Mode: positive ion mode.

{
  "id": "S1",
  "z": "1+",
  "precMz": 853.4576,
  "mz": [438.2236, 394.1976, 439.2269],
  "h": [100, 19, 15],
  "assignment": ["C24H33NNaO5+", "C22H29NNaO4+", ""]
}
Tentative composition C48H66N2NaO10+. Another ion of the same compound would help confirm this. tR 5.2 min.

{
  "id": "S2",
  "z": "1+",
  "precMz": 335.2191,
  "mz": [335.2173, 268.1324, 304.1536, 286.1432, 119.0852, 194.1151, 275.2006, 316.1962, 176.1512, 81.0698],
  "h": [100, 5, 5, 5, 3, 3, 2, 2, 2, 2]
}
Composition C18H32NaO4+; not identified further. This scan alone may not settle the call. tR 5.2 min.

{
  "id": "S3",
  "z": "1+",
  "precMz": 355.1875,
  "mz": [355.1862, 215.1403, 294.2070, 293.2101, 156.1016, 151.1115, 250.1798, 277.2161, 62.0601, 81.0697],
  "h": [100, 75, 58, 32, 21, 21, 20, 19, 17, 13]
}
C20H28NaO4+; most likely C20H28O4 as [M+Na]+. No structure assigned. tR 5.3 min.

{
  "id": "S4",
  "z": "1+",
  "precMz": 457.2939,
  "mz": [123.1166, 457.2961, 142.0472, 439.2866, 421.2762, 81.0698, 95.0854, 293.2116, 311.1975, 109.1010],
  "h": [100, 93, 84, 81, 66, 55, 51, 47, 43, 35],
  "assignment": ["C9H15+", "C28H41O5+ precursor", "", "", "", "C6H9+", "C7H11+", "", "", "C8H13+"]
}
Tentative composition C28H41O5+. tR 5.3 min.

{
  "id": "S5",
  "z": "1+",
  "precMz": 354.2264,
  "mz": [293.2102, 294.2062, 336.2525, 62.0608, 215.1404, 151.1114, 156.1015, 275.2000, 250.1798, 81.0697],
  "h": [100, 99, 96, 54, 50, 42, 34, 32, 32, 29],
  "assignment": ["C18H29O3+ (CH3NO2 lost)", "C17H28NO3+ (C2H4O2 lost)", "", "C2H8NO+", "", "C10H15O+", "C8H14NO2+", "C18H27O2+ (CH5NO3 lost)", "C15H24NO2+", "C6H9+"]
}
Tentative composition C19H32NO5+. tR 5.3 min.

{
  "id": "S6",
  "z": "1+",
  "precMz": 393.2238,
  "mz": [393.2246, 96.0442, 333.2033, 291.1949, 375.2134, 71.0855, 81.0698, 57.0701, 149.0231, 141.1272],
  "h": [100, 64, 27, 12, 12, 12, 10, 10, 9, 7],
  "assignment": ["C20H34NaO6+ precursor", "", "C18H30NaO4+ (C2H4O2 lost)", "C18H27O3+", "C20H32NaO5+ (H2O lost)", "C5H11+", "C6H9+", "C4H9+", "C8H5O3+", "C9H17O+"]
}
C20H34NaO6+; most likely C20H34O6 as [M+Na]+. No structure assigned. tR 5.3 min.

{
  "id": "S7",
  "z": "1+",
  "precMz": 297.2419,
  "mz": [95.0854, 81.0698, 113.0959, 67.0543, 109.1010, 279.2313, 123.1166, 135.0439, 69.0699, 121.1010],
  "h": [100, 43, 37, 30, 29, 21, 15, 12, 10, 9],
  "assignment": ["C7H11+", "C6H9+", "C7H13O+", "C5H7+", "C8H13+", "C18H31O2+ (H2O lost)", "C9H15+", "", "C5H9+", ""]
}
Tentatively the lipid FA 18:1;O2 (C18H34O4, [M+H-H2O]+). tR 5.3 min.

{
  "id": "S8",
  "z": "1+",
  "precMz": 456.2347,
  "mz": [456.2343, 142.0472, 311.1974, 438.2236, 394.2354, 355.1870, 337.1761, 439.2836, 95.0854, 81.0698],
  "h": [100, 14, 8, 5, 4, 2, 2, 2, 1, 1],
  "assignment": ["C24H35NNaO6+ precursor", "C4H9NNaO3+", "C19H28NaO2+", "C24H33NNaO5+ (H2O lost)", "C23H33NNaO3+ (CH2O3 lost)", "C20H28NaO4+", "C20H26NaO3+", "", "C7H11+", "C6H9+"]
}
C24H35NNaO6+; most likely C24H35NO6 as [M+Na]+. No structure assigned. tR 5.3 min.

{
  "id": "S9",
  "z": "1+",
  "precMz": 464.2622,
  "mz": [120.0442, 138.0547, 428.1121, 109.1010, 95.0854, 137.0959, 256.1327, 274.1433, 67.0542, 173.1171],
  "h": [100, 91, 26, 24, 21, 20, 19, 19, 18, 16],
  "assignment": ["C7H6NO+", "C7H8NO2+", "", "C8H13+", "C7H11+", "C9H13O+", "C16H18NO2+", "C16H20NO3+", "C5H7+", "C9H17O3+"]
}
Tentative composition C25H38NO7+. tR 5.3 min.

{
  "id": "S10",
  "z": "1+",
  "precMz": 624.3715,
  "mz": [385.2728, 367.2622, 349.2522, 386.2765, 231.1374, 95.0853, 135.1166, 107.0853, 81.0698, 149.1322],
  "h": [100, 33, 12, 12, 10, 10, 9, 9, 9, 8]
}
Candidate ion formulas, none certain: C33H54NO10+ 0.14. By mass alone: 149.1322 C11H17+, 135.1166 C10H15+, 107.0853 C8H11+, 95.0853 C7H11+, 81.0698 C6H9+. tR 5.3 min.

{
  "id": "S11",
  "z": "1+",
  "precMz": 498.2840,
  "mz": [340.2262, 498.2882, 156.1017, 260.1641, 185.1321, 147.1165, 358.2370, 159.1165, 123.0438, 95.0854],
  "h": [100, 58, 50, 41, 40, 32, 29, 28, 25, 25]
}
Candidate ion formulas, none certain: C29H40NO6+ 0.83. If C29H40NO6+: fragment formulas: 358.2370 C22H32NO3+, 340.2262 C22H30NO2+, 260.1641 C16H22NO2+, 185.1321 C14H17+, 159.1165 C12H15+, 156.1017 C8H14NO2+, 147.1165 C11H15+, 123.0438 C7H7O2+, 95.0854 C7H11+. tR 5.3 min.

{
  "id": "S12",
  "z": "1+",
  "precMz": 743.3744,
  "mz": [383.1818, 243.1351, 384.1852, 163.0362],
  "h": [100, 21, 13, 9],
  "assignment": ["C21H28NaO5+", "C14H20NaO2+", "", "C7H8NaO3+"]
}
Tentative composition C42H56NaO10+. tR 5.3 min.

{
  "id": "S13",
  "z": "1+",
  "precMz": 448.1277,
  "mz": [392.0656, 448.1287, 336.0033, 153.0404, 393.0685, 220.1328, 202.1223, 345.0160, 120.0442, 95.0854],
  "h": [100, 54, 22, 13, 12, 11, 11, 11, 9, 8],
  "assignment": ["C15H14N5O6S+ (C4H8 lost)", "C19H22N5O6S+ precursor", "C11H6N5O6S+", "C5H5N4O2+", "", "C13H18NO2+", "C13H16NO+", "C15H9N2O6S+", "C7H6NO+", "C7H11+"]
}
Tentative composition C19H22N5O6S+. tR 5.3 min.

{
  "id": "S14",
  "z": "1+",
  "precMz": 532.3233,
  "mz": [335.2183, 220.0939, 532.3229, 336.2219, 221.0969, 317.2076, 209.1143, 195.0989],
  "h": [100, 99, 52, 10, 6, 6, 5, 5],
  "assignment": ["C18H32NaO4+", "C10H15NNaO3+", "C28H47NNaO7+ precursor", "", "", "C18H30NaO3+", "C10H18NaO3+", "C9H16NaO3+"]
}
C28H47NNaO7+; most likely C28H47NO7 as [M+Na]+. No structure assigned. This scan alone may not settle the call. tR 5.3 min.

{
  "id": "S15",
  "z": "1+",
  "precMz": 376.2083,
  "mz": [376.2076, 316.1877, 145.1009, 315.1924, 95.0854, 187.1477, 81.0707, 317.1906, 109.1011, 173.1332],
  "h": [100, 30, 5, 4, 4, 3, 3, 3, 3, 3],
  "assignment": ["C19H31NNaO5+ precursor", "C17H27NNaO3+ (C2H4O2 lost)", "C11H13+", "C18H28NaO3+ (CH3NO2 lost)", "C7H11+", "C14H19+", "C6H9+", "", "C8H13+", ""]
}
Tentative composition C19H31NNaO5+. This scan alone may not settle the call. tR 5.3 min.

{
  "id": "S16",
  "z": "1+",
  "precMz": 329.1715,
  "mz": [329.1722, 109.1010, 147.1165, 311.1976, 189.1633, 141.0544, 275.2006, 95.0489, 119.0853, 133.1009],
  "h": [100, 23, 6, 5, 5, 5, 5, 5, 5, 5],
  "assignment": ["C18H26NaO4+ precursor", "C8H13+", "C11H15+", "", "C14H21+", "C7H9O3+", "", "C6H7O+", "C9H11+", ""]
}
C18H26NaO4+; most likely C18H26O4 as [M+Na]+. No structure assigned. tR 5.3 min.

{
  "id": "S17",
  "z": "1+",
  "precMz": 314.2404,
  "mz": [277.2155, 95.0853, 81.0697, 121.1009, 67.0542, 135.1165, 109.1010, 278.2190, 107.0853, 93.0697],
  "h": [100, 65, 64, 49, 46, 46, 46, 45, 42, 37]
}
Tentative composition C18H33O4+. What was isolated is the M+1 isotope of that ion. tR 5.4 min.

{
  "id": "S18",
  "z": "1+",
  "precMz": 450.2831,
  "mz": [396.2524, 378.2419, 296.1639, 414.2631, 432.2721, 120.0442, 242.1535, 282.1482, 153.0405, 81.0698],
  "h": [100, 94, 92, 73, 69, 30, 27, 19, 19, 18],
  "assignment": ["C25H34NO3+ (3 H2O lost)", "C25H32NO2+ (H8O4 lost)", "", "C25H36NO4+ (2 H2O lost)", "C25H38NO5+ (H2O lost)", "C7H6NO+", "C16H20NO+", "", "", "C6H9+"]
}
Tentative composition C25H40NO6+. tR 5.4 min.

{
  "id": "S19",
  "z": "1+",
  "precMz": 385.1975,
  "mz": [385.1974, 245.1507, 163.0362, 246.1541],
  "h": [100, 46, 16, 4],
  "assignment": ["C21H30NaO5+ precursor", "C14H22NaO2+", "C7H8NaO3+", ""]
}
C21H30NaO5+; most likely C21H30O5 as [M+Na]+. No structure assigned. tR 5.4 min.
Structure candidates for C21H30O5 [M+Na]+, most likely first: Talarolutin A, CC1CC(=O)C2=C(O1)OC1(C)CCC3C(C)(C)C(O)CC(=O)C3(C)C1C2 (0.06); CC1CC(=O)C2=C(O1)OC1(C)CCC3(O)C(C)(C)CCC(=O)C3(C)C1C2 (0.04); other (0.90)

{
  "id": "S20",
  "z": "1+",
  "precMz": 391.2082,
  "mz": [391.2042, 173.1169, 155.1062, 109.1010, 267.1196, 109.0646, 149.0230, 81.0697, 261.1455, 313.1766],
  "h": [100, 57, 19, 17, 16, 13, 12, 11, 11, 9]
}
Candidate ion formulas, none certain: C20H32NaO6+ 0.12. By mass alone: 173.1169 C9H17O3+, 155.1062 C9H15O2+, 109.1010 C8H13+, 109.0646 C7H9O+, 81.0697 C6H9+. tR 5.4 min.

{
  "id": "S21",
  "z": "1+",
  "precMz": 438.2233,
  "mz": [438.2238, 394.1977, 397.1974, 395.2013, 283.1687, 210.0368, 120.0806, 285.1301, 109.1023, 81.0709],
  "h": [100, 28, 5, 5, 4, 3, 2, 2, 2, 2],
  "assignment": ["C24H33NNaO5+ precursor", "C22H29NNaO4+ (C2H4O lost)", "C22H30NaO5+ (C2H3N lost)", "", "C19H23O2+", "C7H9NNaO5+", "C8H10N+", "", "", ""]
}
C24H33NNaO5+; most likely C24H33NO5 as [M+Na]+. No structure assigned. This scan alone may not settle the call. tR 5.4 min.

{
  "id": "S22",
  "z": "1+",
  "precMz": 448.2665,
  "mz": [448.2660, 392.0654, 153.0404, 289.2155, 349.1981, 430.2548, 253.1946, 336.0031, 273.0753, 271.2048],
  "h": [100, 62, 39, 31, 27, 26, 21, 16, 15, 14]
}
Tentative composition C25H38NO6+. This scan alone may not settle the call. tR 5.4 min.

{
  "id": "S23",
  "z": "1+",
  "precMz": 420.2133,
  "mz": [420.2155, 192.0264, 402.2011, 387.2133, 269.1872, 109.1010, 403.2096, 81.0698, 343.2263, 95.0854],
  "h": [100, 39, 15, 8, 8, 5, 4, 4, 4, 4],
  "assignment": ["C24H31NNaO4+ precursor", "C7H7NNaO4+", "", "", "C17H26NaO+", "C8H13+", "", "C6H9+", "C22H31O3+ (C2NNaO lost)", "C7H11+"]
}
C24H31NNaO4+; most likely C24H31NO4 as [M+Na]+. No structure assigned. tR 5.4 min.

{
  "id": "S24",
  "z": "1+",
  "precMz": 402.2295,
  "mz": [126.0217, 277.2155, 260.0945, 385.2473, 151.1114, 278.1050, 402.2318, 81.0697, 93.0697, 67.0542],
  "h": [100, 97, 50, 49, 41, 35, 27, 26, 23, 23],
  "assignment": ["C2H8NO3S+", "C18H29O2+", "C11H18NO4S+", "", "C10H15O+", "C11H20NO5S+", "C20H36NO5S+ precursor", "C6H9+", "C7H9+", "C5H7+"]
}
Tentatively the lipid FA 18:3;O amide of taurine (C20H35NO5S, [M+H]+). tR 5.4 min.

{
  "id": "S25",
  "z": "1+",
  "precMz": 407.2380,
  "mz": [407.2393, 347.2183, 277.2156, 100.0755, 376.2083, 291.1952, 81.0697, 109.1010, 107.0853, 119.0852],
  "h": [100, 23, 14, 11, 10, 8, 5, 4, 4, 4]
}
By mass alone: 119.0852 C9H11+, 109.1010 C8H13+, 107.0853 C8H11+, 100.0755 C5H10NO+, 81.0697 C6H9+. tR 5.4 min.

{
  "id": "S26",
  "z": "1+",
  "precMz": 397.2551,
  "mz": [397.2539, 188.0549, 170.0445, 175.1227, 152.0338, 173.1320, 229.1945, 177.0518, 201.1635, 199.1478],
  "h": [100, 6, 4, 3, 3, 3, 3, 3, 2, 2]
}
Composition C20H38NaO6+; not identified further. Another ion of the same compound would help confirm this. tR 5.4 min.

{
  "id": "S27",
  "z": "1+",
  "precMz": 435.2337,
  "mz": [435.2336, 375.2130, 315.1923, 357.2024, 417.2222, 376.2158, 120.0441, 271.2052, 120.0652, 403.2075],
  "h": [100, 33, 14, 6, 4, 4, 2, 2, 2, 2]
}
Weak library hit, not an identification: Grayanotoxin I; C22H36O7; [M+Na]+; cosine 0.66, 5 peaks. Candidate ion formulas, none certain: C20H39N2O4S2+ 0.11. Losses from the precursor: H2O to 417.2222, C2H4O2 to 375.2130. By mass alone: 120.0652 C4H10NO3+. tR 5.4 min.

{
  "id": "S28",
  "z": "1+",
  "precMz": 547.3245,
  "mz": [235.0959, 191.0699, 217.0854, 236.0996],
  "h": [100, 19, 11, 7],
  "assignment": ["C13H15O4+", "C11H11O3+", "C13H13O3+", ""]
}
Tentative composition C31H47O8+. This scan alone may not settle the call. tR 5.4 min.

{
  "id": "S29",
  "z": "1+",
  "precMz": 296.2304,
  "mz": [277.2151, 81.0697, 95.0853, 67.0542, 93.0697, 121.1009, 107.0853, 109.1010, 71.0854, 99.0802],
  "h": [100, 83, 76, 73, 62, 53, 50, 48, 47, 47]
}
By mass alone: 99.0802 C6H11O+, 95.0853 C7H11+, 93.0697 C7H9+, 81.0697 C6H9+, 71.0854 C5H11+, 67.0542 C5H7+. tR 5.5 min.

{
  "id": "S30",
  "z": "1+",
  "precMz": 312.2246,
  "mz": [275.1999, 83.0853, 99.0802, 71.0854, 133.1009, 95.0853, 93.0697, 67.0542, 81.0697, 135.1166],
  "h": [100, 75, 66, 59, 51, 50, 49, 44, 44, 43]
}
Composition C18H31O4+; not identified further. What was isolated is the M+1 isotope of that ion. tR 5.5 min.

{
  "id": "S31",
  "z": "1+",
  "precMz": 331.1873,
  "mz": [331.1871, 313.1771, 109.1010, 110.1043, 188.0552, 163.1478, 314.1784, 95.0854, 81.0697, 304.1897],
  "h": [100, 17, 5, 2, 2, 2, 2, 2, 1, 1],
  "assignment": ["C18H28NaO4+ precursor", "C18H26NaO3+ (H2O lost)", "C8H13+", "", "", "C12H19+", "", "C7H11+", "C6H9+", ""]
}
C18H28NaO4+; most likely C18H28O4 as [M+Na]+. No structure assigned. tR 5.5 min.

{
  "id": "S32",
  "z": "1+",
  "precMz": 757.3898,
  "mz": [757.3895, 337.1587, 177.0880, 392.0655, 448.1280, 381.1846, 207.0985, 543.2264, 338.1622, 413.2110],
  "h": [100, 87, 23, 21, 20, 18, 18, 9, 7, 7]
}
Candidate ion formulas, none certain: C35H62N2NaO12S+ 0.14. tR 5.5 min.

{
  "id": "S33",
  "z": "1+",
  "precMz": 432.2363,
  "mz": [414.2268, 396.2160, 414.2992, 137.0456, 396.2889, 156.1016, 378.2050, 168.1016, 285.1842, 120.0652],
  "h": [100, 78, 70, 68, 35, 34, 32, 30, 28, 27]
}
Losses from the precursor: H2O to 414.2268, 2 H2O to 396.2160, 3 H2O to 378.2050. By mass alone: 156.1016 C8H14NO2+, 137.0456 C5H5N4O+, 120.0652 C4H10NO3+. tR 5.5 min.

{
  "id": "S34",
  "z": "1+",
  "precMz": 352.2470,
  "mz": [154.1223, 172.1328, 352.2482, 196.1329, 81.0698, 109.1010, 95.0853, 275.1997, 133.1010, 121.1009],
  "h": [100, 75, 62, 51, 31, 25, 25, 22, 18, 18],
  "assignment": ["C9H16NO+", "C9H18NO2+", "C20H34NO4+ precursor", "C11H18NO2+", "C6H9+", "C8H13+", "C7H11+", "C18H27O2+ (C2H7NO2 lost)", "", ""]
}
Composition C20H34NO4+; not identified further. This scan alone may not settle the call. tR 5.5 min.

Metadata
Sample origin: Alternaria
Acquired on: Q Exactive
Time: 3 weeks
Extract: ethyl acetate
Method: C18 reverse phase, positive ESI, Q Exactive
Material: fungal culture extract
Dataset: Chemical and Genetic Fungal Diversity
Tags: LCMS, ALTERNARIA
